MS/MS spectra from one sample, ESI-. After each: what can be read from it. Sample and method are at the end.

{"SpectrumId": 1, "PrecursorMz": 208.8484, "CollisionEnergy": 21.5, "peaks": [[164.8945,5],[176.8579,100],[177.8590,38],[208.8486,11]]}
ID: Reads as inorganic or metal-containing ion. Estimated probability 0.80. Retention time: 34.6 min.

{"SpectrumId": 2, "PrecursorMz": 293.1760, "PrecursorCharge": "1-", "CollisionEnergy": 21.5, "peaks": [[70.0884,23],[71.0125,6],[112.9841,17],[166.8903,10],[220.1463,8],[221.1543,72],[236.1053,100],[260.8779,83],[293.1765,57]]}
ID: Likely formula C17H26O4 ([M-H]-, ion C17H25O4-). This scan alone may not settle the call. Estimated probability 0.86. Retention time: 34.6 min.
Assigned peaks: 221.1543 = C14H21O2- loss of C3H4O2; 236.1053 = C13H16O4-•; 293.1765 = C17H25O4- (precursor)

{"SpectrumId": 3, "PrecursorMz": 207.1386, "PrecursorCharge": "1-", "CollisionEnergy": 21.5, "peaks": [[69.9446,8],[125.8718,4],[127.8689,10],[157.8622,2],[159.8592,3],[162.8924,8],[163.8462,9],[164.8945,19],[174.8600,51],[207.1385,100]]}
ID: Ion formula C13H19O2-; adduct and structure open. May be an in-source fragment. The spectrum may be mixed. Retention time: 34.6 min.

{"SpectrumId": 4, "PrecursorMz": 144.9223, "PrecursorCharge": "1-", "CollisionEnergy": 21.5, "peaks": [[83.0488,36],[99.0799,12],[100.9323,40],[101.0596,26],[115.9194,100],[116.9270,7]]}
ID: Reads as inorganic or metal-containing ion. Estimated probability 0.80. Retention time: 34.7 min.

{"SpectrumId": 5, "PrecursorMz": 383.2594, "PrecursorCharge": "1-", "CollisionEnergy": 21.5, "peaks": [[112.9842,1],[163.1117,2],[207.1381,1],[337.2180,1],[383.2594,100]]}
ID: Likely formula C25H36O3 ([M-H]-, ion C25H35O3-). Retention time: 34.6 min.

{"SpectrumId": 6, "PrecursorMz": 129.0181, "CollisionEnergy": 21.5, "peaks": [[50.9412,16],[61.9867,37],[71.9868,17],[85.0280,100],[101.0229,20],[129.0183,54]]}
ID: Neutral losses: CO2 to 85.0280. The spectrum may be mixed. Retention time: 34.6 min.

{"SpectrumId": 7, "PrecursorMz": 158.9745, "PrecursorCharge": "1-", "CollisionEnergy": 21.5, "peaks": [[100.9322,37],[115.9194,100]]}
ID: Reads as inorganic or metal-containing ion. Estimated probability 0.80. Retention time: 34.6 min.

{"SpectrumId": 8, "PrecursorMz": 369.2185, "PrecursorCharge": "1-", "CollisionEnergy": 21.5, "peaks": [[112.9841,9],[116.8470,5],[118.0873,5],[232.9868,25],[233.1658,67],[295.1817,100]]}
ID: Tentative formulas, best first: C22H29N2O3-, score 0.90. The first would be C22H30N2O3 as [M-H]-. Under C22H29N2O3-: fragment formulas: 295.1817 C19H23N2O-, 233.1658 C14H21N2O-, 118.0873 C5H12NO2-. Retention time: 34.6 min.

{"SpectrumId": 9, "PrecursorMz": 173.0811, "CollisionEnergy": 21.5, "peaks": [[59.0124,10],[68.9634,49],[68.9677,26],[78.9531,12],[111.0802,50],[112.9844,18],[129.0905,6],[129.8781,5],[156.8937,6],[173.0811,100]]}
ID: Neutral losses: CO2 to 129.0905. Retention time: 34.6 min.

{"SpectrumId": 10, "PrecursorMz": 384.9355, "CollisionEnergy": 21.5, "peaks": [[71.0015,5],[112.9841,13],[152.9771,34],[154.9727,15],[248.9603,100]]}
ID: Reads as inorganic or metal-containing ion. Estimated probability 0.80. Retention time: 34.6 min.

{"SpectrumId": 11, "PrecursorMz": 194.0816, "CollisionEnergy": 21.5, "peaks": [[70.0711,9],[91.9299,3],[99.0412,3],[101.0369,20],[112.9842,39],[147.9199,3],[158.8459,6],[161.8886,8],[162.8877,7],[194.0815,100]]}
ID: Reads as inorganic or metal-containing ion. This scan alone may not settle the call. Estimated probability 0.78. Retention time: 34.7 min.

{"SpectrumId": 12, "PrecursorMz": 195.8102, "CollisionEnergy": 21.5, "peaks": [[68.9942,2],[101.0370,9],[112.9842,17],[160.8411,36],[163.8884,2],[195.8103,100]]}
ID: Reads as inorganic or metal-containing ion. Estimated probability 0.80. Retention time: 34.6 min.

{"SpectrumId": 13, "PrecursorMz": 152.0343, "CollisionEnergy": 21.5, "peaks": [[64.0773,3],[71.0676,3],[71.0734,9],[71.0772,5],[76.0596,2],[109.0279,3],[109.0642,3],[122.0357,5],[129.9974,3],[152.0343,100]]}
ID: Neutral losses: HNCO to 109.0279. Retention time: 34.6 min.

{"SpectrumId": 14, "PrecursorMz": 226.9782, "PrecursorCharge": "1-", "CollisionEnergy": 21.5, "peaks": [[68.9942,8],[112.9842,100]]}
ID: Reads as inorganic or metal-containing ion. This scan alone may not settle the call. Estimated probability 0.78. Retention time: 34.6 min.

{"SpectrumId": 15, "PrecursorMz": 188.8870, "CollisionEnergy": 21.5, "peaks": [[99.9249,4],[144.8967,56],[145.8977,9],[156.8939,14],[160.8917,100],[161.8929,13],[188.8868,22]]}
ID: Reads as inorganic or metal-containing ion. Estimated probability 0.80. Retention time: 34.6 min.

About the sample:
Organism: Solanum lycopersicum
Mass spectrometer: Thermo Q Exactive Plus Orbitrap
Preparation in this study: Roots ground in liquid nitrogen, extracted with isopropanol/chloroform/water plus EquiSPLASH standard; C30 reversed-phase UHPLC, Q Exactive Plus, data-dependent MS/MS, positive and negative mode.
Run details: strain: Moneymaker; treatment: hypoxia (48 h waterlogging); method: C30 reversed phase, negative mode; extract: isopropanol/chloroform/methanol lipid extraction; material: roots
Title: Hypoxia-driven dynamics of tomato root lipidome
